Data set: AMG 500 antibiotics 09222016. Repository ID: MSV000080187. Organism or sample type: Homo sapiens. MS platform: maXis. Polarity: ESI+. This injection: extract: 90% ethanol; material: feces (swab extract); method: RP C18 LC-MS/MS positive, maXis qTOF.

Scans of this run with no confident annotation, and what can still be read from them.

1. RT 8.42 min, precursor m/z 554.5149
264.269[9999] = C18H34N+,
282.279[9086] = C18H36NO+,
536.505[3852] = C34H66NO3+ (H2O lost),
518.494[3029] = C34H64NO2+ (2 H2O lost),
252.269[1946] = C17H34N+,
300.293[1870],
537.507[1678],
554.509[1396] = C34H68NO4+ precursor,
283.286[1304],
312.254[1224] = C18H34NO3+
Call: C34H68NO4+; most likely C34H67NO4 as [M+H]+. No structure assigned. Estimated probability 0.89.

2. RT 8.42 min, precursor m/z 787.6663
311.295[9999] = C20H39O2+,
283.263[9530] = C18H35O2+,
284.267[1954],
312.298[1954],
255.233[365],
227.204[341]
Call: Tentatively CCCCCCCCCCCCCCCCCC(=O)OCCOCCOCCOCCOCCOCCOC(=O)CCCCCCCCCCCCCCC or a related isomer (C46H90O9, [M+H]+). Estimated probability 0.65.
Ranked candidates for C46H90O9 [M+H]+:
CCCCCCCCCCCCCCCCCC(=O)OCCOCCOCCOCCOCCOCCOC(=O)CCCCCCCCCCCCCCC: 65%
not listed: 35%

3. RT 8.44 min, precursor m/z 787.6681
311.295[9999] = C20H39O2+,
283.263[8163] = C18H35O2+,
312.298[1889],
284.266[1479],
255.231[337]
Call: Tentatively CCCCCCCCCCCCCCCCCC(=O)OCCOCCOCCOCCOCCOCCOC(=O)CCCCCCCCCCCCCCC or a related isomer (C46H90O9, [M+H]+). Estimated probability 0.65.
Ranked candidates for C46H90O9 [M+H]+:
CCCCCCCCCCCCCCCCCC(=O)OCCOCCOCCOCCOCCOCCOC(=O)CCCCCCCCCCCCCCC: 65%
not listed: 35%

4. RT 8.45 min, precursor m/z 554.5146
264.269[9999] = C18H34N+,
282.279[7807] = C18H36NO+,
536.501[3796] = C34H66NO3+ (H2O lost),
518.491[2313] = C34H64NO2+ (2 H2O lost),
300.289[1968] = C18H38NO2+,
265.269[1411],
506.494[1232] = C33H64NO2+ (CH4O2 lost),
283.285[1080],
312.259[1074],
507.487[782]
Call: Probably Cer 34:1;O3, C34H67NO4, as [M+H]+. Estimated probability 0.75.

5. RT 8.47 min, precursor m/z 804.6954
283.263[9999] = C18H35O2+,
311.294[8857] = C20H39O2+,
804.694[2785] = C46H94NO9+ precursor,
284.267[1280],
312.298[1113],
325.275[547],
309.281[361]
Call: [M+NH4]+ of C46H90O9; probably CCCCCCCCCCCCCCCCCC(=O)OCCOCCOCCOCCOCCOCCOC(=O)CCCCCCCCCCCCCCC or a near isomer. Estimated probability 0.73.
Ranked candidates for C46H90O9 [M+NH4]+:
CCCCCCCCCCCCCCCCCC(=O)OCCOCCOCCOCCOCCOCCOC(=O)CCCCCCCCCCCCCCC: 73%
not listed: 27%

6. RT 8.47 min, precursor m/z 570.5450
552.536[9999] = C35H70NO3+ (H2O lost),
570.544[6513] = C35H72NO4+ precursor,
284.292[4819],
553.537[3942],
266.285[3410] = C18H36N+,
109.101[2171] = C8H13+,
298.308[2038],
254.283[1828] = C17H36N+,
534.522[1714] = C35H68NO2+ (2 H2O lost),
302.307[1581] = C18H40NO2+
Call: Probably Cer 35:0;O3, C35H71NO4, as [M+H]+. Estimated probability 0.75.

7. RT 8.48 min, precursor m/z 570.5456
552.533[9999] = C35H70NO3+ (H2O lost),
570.544[6913] = C35H72NO4+ precursor,
553.540[4191],
284.291[3230],
266.282[2268] = C18H36N+,
535.523[1723],
254.282[1688],
534.539[1470],
568.562[1252],
83.086[1216] = C6H11+
Call: Probably Cer 35:0;O3, C35H71NO4, as [M+H]+. Estimated probability 0.75.

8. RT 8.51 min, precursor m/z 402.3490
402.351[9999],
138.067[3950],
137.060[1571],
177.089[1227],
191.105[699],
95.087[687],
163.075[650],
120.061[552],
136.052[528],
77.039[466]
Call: Low-mass fragments fit 137.060 C8H9O2+, 77.039 C6H5+. No formula scored well. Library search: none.

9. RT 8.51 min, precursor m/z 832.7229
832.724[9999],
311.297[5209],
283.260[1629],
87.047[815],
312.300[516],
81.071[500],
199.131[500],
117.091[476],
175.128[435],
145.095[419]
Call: No formula scored well. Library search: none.

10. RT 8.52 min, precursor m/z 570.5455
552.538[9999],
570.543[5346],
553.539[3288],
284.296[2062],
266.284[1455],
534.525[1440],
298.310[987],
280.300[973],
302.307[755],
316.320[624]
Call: The ion is C35H72NO4+.

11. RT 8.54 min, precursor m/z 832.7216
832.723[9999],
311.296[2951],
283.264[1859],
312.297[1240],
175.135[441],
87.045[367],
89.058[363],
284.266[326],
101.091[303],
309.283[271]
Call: Low-mass fragments fit 87.045 C4H7O2+. No formula scored well. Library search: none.

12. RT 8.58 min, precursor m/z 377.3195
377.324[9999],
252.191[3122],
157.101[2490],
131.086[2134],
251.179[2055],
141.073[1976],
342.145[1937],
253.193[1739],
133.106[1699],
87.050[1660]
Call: Low-mass fragments fit 157.101 C12H13+, 131.086 C10H11+. No formula scored well. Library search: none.

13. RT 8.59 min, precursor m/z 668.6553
264.270[9999] = C18H34N+,
668.652[9120] = C42H86NO4+ precursor,
650.645[8251] = C42H84NO3+ (H2O lost),
282.280[4257] = C18H36NO+,
648.632[4228],
630.624[2624],
300.289[2394] = C18H38NO2+,
318.301[2171] = C18H40NO3+,
631.625[2171],
252.270[1872]
Call: C42H86NO4+; most likely C42H85NO4 as [M+H]+. No structure assigned. This scan alone may not settle the call. Estimated probability 0.92.

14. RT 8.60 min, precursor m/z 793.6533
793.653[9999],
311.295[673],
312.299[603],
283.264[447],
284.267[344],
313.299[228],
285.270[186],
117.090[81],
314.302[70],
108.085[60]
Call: Tentative composition C46H90NaO8+. Another ion of the same compound would help confirm this.

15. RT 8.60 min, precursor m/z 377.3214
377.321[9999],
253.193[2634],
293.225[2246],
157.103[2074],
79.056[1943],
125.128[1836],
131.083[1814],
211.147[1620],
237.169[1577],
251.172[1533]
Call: The ion is C28H41+. This scan alone may not settle the call. Much of the strong signal is not assigned to this ion.

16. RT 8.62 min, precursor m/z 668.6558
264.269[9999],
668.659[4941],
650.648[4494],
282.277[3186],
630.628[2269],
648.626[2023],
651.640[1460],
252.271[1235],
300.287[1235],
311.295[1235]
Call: A weak lead: Cer 42:0;O3, C42H85NO4, [M+H]+.

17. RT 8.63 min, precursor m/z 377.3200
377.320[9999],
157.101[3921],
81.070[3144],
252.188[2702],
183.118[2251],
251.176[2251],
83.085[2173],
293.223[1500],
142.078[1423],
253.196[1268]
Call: Tentative composition C28H41+.

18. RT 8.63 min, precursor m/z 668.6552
264.268[9999] = C18H34N+,
668.651[9189] = C42H86NO4+ precursor,
650.643[6894] = C42H84NO3+ (H2O lost),
648.621[3466],
630.614[3061],
282.283[2929],
265.270[2575],
651.649[1509],
252.267[1420] = C17H34N+,
81.069[1339] = C6H9+
Call: C42H86NO4+; most likely C42H85NO4 as [M+H]+. No structure assigned. Estimated probability 0.89.

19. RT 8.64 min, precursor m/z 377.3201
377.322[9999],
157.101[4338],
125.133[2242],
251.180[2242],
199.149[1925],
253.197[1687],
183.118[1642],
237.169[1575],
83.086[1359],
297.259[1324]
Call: Tentative composition C28H41+.

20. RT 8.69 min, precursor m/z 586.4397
586.440[9999] = C36H61NO3P+ precursor,
530.377[8007] = C32H53NO3P+ (C4H8 lost),
362.191[6767],
250.062[5971] = C12H13NO3P+,
306.126[5786],
418.250[5297] = C24H37NO3P+ (C12H24 lost),
474.313[5195] = C28H45NO3P+ (C8H16 lost),
565.537[2827],
419.253[2380],
307.127[2352]
Call: Tentative composition C36H61NO3P+. This scan alone may not settle the call. Estimated probability 0.73.

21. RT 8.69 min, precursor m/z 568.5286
296.293[9999] = C19H38NO+,
282.280[9579] = C18H36NO+,
326.272[7358],
550.520[3967] = C35H68NO3+ (H2O lost),
344.282[3549],
568.532[2800] = C35H70NO4+ precursor,
297.303[2641],
300.293[2136],
283.283[2121],
314.306[2107] = C19H40NO2+
Call: A weak lead: Cer 35:1;O3, C35H69NO4, [M+H]+. This scan alone may not settle the call. Estimated probability 0.54.

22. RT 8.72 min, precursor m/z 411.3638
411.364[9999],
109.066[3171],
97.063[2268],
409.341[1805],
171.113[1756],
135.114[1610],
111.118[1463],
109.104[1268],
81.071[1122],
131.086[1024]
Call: Tentative composition C29H47O+. This scan alone may not settle the call.

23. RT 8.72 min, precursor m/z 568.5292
282.278[9999] = C18H36NO+,
296.293[4846],
310.311[4072] = C20H40NO+,
550.514[2925],
300.291[2551] = C18H38NO2+,
568.531[2036] = C35H70NO4+ precursor,
532.505[2010],
283.286[1611],
297.296[1468],
283.261[1379]
Call: A weak lead: Cer 35:1;O3, C35H69NO4, [M+H]+. Estimated probability 0.58.

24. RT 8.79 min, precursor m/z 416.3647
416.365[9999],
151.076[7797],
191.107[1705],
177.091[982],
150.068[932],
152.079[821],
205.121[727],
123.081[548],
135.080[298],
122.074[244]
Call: Low-mass fragments fit 151.076 C9H11O2+, 123.081 C8H11O+. No formula scored well. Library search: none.

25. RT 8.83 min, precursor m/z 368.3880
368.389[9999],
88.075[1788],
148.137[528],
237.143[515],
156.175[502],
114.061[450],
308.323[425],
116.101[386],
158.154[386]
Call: Low-mass fragments fit 158.154 C9H20NO+, 156.175 C10H22N+, 88.075 C4H10NO+. Tentative formulas, best first: C24H50NO+ 0.45. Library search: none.

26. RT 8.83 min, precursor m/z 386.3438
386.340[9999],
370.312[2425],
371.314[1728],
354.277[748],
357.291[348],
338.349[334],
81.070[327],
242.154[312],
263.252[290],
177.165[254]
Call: Tentative composition C26H44NO+. This scan alone may not settle the call.

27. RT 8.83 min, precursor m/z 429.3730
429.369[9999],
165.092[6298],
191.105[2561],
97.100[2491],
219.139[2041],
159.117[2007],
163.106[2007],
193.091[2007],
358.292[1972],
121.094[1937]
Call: Low-mass fragments fit 165.092 C10H13O2+, 159.117 C12H15+. No formula scored well. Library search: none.

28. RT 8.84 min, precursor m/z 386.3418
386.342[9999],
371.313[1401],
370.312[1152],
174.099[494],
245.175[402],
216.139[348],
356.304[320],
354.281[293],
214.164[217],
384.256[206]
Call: Tentative composition C26H44NO+. This scan alone may not settle the call.

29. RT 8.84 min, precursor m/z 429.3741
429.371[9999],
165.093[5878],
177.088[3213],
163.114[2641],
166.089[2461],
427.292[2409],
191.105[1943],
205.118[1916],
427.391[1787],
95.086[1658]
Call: Tentative composition C29H49O2+. Much of the strong signal is not assigned to this ion.

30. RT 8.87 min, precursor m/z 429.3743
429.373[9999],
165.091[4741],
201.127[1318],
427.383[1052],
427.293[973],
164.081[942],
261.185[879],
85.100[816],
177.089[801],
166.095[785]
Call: The ion is C29H49O2+. This scan alone may not settle the call.

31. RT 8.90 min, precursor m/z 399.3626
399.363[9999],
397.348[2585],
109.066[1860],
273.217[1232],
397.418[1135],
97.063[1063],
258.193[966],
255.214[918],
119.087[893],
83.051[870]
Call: Tentative composition C28H47O+.

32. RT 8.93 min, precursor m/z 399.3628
399.363[9999] = C28H47O+ precursor,
109.065[2451] = C7H9O+,
97.065[1606] = C6H9O+,
81.069[526],
123.079[455],
397.434[360],
381.363[352],
213.164[340] = C16H21+ (C12H26O lost),
95.085[289] = C7H11+,
79.056[260]
Call: C28H47O+; most likely C28H46O as [M+H]+. No structure assigned. Estimated probability 0.74.
Ranked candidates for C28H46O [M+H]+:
CCC(C)CCCC(C)C1CCC2C3CCC4=CC(=O)CCC4(C)C3CCC12C: 19%
campest-4-en-3-one, CC(C)C(C)CCC(C)C1CCC2C3CCC4=CC(=O)CCC4(C)C3CCC12C: 14%
CCC(CCCC1CCC2C3CCC4=CC(=O)CCC4(C)C3CCC12C)C(C)C: 7%
CCC(CCCC(C)C)C1CCC2C3CCC4=CC(=O)CCC4(C)C3CCC12C: 5%
CC(C)CCCC(C)C1CCC2C3C(C)CC4=CC(=O)CCC4(C)C3CCC12C: 5%
not listed: 50%

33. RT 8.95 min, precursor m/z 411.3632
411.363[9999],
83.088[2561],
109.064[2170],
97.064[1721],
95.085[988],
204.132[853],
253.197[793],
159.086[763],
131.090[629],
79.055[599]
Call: Tentative composition C29H47O+. This scan alone may not settle the call.

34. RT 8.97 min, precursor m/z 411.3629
411.362[9999] = C29H47O+ precursor,
83.085[2888] = C6H11+,
109.065[1941] = C7H9O+,
175.112[1581] = C12H15O+,
275.272[782] = C20H35+ (C9H12O lost),
183.117[633] = C14H15+,
159.116[555],
93.068[454],
97.101[415] = C7H13+,
177.127[415] = C12H17O+
Call: Tentative composition C29H47O+. This scan alone may not settle the call. Estimated probability 0.87.
Ranked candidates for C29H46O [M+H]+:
Stigmasta-4,22-dien-3-one, CCC(C=CC(C)C1CCC2C3CCC4=CC(=O)CCC4(C)C3CCC12C)C(C)C: 16%
Stigmasta-4,6-dien-3-one, CCC(CCC(C)C1CCC2C3C=CC4=CC(=O)CCC4(C)C3CCC12C)C(C)C: 6%
C=C(CCC(C)C1CCC2C3CCC4=CC(=O)CCC4(C)C3CCC12C)C(C)(C)C: 5%
CCC(=CCC(C)C)C(C)C1CCC2C3CCC4=CC(=O)CCC4(C)C3CCC12C: 4%
not listed: 69%
